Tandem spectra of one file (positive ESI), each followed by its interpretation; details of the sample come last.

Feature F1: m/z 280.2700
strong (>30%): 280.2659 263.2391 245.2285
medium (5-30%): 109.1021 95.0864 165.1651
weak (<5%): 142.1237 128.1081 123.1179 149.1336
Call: Unknown. It comes off at 88.4 min.

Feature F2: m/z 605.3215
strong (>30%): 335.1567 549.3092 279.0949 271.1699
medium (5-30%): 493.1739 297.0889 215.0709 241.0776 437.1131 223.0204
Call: [M+H]+ of C33H50O6P2, probably Bis (2,4-di-tert-butylphenyl) pentaerythritol diphosphite, CC(C)(C)c1ccc(OP2OCC3(CO2)COP(Oc2ccc(C(C)(C)C)cc2C(C)(C)C)OC3)c(C(C)(C)C)c1. Class: Benzene and substituted derivatives. This scan alone may not settle the call. Estimated probability 0.73. It comes off at 85.6 min.
Peak assignments: m/z 335.1567 C15H29O4P2+; m/z 241.0776 C8H19O4P2+
Chance of each structure for C33H50O6P2 [M+H]+: Bis (2,4-di-tert-butylphenyl) pentaerythritol diphosphite, CC(C)(C)c1ccc(OP2OCC3(CO2)COP(Oc2ccc(C(C)(C)C)cc2C(C)(C)C)OC3)c(C(C)(C)C)c1: 0.73; other: 0.27

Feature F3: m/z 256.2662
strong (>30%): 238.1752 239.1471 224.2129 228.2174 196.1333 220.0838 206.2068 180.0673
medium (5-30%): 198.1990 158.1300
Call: Unknown. It comes off at 87.6 min.

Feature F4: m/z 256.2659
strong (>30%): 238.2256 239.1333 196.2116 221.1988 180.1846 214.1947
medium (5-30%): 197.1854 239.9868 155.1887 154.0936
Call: Tentative composition C16H34NO+. This scan alone may not settle the call. Some main peaks are unassigned, so the spectrum may be mixed. It comes off at 88.7 min.

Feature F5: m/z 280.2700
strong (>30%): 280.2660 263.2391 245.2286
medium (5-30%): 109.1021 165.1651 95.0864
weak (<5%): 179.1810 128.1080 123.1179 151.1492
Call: Not annotated. It comes off at 89.5 min.

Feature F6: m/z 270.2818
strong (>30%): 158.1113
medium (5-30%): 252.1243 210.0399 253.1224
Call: Tentative composition C17H36NO+. This scan alone may not settle the call. Some main peaks are unassigned, so the spectrum may be mixed. It comes off at 89.8 min.

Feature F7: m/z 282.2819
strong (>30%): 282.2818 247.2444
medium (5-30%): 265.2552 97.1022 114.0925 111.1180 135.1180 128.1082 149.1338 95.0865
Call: Tentatively the lipid FA 18:1 amide (C18H35NO, [M+H]+). Estimated probability 0.50. It comes off at 87.8 min.
Peak assignments: m/z 282.2818 C18H36NO+ (precursor); m/z 265.2552 C18H33O+; m/z 247.2444 C18H31+; m/z 149.1338 C11H17+; m/z 135.1180 C10H15+; m/z 128.1082 C7H14NO+; m/z 114.0925 C6H12NO+; m/z 111.1180 C8H15+; m/z 97.1022 C7H13+; m/z 95.0865 C7H11+

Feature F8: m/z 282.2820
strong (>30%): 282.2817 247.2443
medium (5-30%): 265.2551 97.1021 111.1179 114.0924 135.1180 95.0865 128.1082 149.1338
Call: Tentatively the lipid FA 18:1 amide (C18H35NO, [M+H]+). Estimated probability 0.53. It comes off at 85.6 min.
Peak assignments: m/z 282.2817 C18H36NO+ (precursor); m/z 265.2551 C18H33O+; m/z 247.2443 C18H31+; m/z 149.1338 C11H17+; m/z 135.1180 C10H15+; m/z 128.1082 C7H14NO+; m/z 114.0924 C6H12NO+; m/z 111.1179 C8H15+; m/z 97.1021 C7H13+; m/z 95.0865 C7H11+

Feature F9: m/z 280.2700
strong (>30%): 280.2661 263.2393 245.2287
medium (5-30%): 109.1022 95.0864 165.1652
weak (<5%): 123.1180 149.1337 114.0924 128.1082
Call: Unknown. It comes off at 87.3 min.

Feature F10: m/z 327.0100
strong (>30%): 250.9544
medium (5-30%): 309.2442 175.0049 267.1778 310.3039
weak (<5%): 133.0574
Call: Tentative composition C9H19Cl3O4P+. This scan alone may not settle the call. It comes off at 85.9 min.

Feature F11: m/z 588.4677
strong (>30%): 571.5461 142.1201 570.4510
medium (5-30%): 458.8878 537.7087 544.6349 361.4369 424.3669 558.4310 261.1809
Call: Tentative composition C36H62NO5+. It comes off at 86.1 min.

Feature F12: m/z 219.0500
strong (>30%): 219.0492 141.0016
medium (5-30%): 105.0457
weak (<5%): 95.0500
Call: [M+H]+ of C12H10O2S; probably Diphenylsulfone, O=S(=O)(c1ccccc1)c1ccccc1 or a near isomer. Class: Benzene and substituted derivatives. Estimated probability 0.87. It comes off at 87.1 min.
Peak assignments: m/z 219.0492 C12H11O2S+ (precursor); m/z 141.0016 C6H5O2S+; m/z 95.0500 C6H7O+
Chance of each structure for C12H10O2S [M+H]+: Diphenylsulfone, O=S(=O)(c1ccccc1)c1ccccc1: 0.46; other: 0.54

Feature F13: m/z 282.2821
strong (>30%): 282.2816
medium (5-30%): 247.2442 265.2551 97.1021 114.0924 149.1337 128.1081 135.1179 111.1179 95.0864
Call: Tentatively the lipid FA 18:1 amide (C18H35NO, [M+H]+). Estimated probability 0.53. It comes off at 86.7 min.
Peak assignments: m/z 282.2816 C18H36NO+ (precursor); m/z 265.2551 C18H33O+; m/z 247.2442 C18H31+; m/z 149.1337 C11H17+; m/z 135.1179 C10H15+; m/z 128.1081 C7H14NO+; m/z 114.0924 C6H12NO+; m/z 111.1179 C8H15+; m/z 97.1021 C7H13+; m/z 95.0864 C7H11+

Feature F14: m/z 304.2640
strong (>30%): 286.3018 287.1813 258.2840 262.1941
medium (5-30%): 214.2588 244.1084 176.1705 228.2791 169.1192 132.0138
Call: Tentative composition C18H35NNaO+. Another ion of the same compound would help confirm this. Some main peaks are unassigned, so the spectrum may be mixed. It comes off at 88.2 min.

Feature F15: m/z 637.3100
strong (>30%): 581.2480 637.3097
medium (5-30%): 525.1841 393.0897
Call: Mass differences fit C4H8 to 581.2480. Ranked ion formulas (unconfirmed): C33H49O10S+ (88% of fragment height). It comes off at 88.6 min.

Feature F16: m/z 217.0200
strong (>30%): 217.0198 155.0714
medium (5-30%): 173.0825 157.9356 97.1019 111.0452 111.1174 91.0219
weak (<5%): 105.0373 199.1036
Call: No annotation. It comes off at 88.7 min.

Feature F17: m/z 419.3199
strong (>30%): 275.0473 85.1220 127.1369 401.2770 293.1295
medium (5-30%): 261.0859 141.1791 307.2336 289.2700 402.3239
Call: Tentative composition C26H43O4+. This scan alone may not settle the call. Some main peaks are unassigned, so the spectrum may be mixed. It comes off at 85.5 min.

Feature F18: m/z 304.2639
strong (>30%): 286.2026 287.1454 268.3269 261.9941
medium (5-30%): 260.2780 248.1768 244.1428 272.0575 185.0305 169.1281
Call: The ion is C18H35NNaO+. Another ion of the same compound would help confirm this. Some main peaks are unassigned, so the spectrum may be mixed. It comes off at 89.4 min.

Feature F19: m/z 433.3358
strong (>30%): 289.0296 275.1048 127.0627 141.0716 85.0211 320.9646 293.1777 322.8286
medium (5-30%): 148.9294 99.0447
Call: Low-mass fragments fit 141.0716 C11H9+, 99.0447 C5H7O2+. It comes off at 87.4 min.

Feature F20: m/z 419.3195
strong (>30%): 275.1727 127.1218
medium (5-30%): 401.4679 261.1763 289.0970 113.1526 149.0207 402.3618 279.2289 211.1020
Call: Tentative composition C26H43O4+. Some main peaks are unassigned, so the spectrum may be mixed. It comes off at 87.7 min.

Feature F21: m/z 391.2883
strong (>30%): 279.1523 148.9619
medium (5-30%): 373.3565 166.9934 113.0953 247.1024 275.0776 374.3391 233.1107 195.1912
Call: Tentative composition C24H39O4+. This scan alone may not settle the call. Some main peaks are unassigned, so the spectrum may be mixed. It comes off at 87.0 min.

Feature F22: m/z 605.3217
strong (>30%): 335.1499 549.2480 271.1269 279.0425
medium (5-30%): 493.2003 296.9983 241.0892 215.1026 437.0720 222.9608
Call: The ion is C33H51O6P2+. This scan alone may not settle the call. It comes off at 86.8 min.

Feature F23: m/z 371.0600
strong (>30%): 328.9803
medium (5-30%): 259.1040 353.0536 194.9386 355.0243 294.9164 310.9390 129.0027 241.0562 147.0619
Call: Reads as inorganic or metal-containing ion. This scan alone may not settle the call. Estimated probability 0.75. It comes off at 89.8 min.

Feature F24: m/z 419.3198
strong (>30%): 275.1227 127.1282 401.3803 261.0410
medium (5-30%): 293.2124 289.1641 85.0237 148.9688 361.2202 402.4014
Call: Tentative composition C26H43O4+. Some main peaks are unassigned, so the spectrum may be mixed. It comes off at 88.8 min.

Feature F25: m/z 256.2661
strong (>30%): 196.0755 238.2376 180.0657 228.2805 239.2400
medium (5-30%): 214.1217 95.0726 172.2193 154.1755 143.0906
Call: Tentative composition C16H34NO+. Some main peaks are unassigned, so the spectrum may be mixed. It comes off at 86.5 min.

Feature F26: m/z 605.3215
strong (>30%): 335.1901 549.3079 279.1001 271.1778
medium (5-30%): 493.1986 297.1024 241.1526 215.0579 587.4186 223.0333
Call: The ion is C33H51O6P2+. This scan alone may not settle the call. It comes off at 89.1 min.

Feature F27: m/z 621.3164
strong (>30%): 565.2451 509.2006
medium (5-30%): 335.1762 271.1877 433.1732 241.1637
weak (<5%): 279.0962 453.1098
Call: The ion is C33H51O7P2+. This scan alone may not settle the call. It comes off at 87.9 min.

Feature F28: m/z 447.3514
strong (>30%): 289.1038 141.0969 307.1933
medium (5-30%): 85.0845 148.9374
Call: Likely formula C28H46O4 ([M+H]+, ion C28H47O4+). Some main peaks are unassigned, so the spectrum may be mixed. It comes off at 86.3 min.

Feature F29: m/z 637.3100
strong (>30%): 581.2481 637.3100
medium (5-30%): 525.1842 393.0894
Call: Mass differences fit C4H8 to 581.2481. Ranked ion formulas (unconfirmed): C33H49O10S+ (95% of fragment height). The first would be C33H48O10S as [M+H]+. Assuming C33H49O10S+: peaks explained: 581.2481 C29H41O10S+, 525.1842 C25H33O10S+, 393.0894 C15H21O10S+. It comes off at 87.4 min.

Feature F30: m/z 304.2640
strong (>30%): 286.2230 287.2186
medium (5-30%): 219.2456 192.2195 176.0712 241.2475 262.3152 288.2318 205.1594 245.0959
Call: The ion is C18H35NNaO+. Another ion of the same compound would help confirm this. It comes off at 87.1 min.

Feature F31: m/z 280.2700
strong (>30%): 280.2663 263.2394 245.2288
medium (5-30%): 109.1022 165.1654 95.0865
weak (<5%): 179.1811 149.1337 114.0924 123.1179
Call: No confident match or formula. It comes off at 86.1 min.

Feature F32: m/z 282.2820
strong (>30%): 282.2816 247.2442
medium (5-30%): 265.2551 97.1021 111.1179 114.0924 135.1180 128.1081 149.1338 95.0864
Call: Tentatively the lipid FA 18:1 amide (C18H35NO, [M+H]+). Estimated probability 0.53. It comes off at 88.9 min.
Peak assignments: m/z 282.2816 C18H36NO+ (precursor); m/z 265.2551 C18H33O+; m/z 247.2442 C18H31+; m/z 149.1338 C11H17+; m/z 135.1180 C10H15+; m/z 128.1081 C7H14NO+; m/z 114.0924 C6H12NO+; m/z 111.1179 C8H15+; m/z 97.1021 C7H13+; m/z 95.0864 C7H11+

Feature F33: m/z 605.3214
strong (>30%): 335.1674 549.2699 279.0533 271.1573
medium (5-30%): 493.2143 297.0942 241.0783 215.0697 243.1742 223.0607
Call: The ion is C33H51O6P2+. This scan alone may not settle the call. It comes off at 87.9 min.

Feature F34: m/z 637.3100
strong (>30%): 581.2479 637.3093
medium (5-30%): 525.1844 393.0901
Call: Mass differences fit C4H8 to 581.2479. Ranked ion formulas (unconfirmed): C27H50NaO15+ (94% of fragment height). The first would be C27H50O15 as [M+Na]+. Assuming C27H50NaO15+: assigned ions: 581.2479 C23H42NaO15+, 525.1844 C19H34NaO15+, 393.0901 C11H21O15+. It comes off at 86.3 min.

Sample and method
Species: Mus musculus
MS platform: LTQ Orbitrap Velos
Preparation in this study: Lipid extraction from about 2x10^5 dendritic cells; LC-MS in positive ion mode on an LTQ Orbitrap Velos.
Run details: time: 24 h; material: dendritic cells; method: lipidomics, positive mode, LTQ Orbitrap Velos; treatment: mock inoculum
Project: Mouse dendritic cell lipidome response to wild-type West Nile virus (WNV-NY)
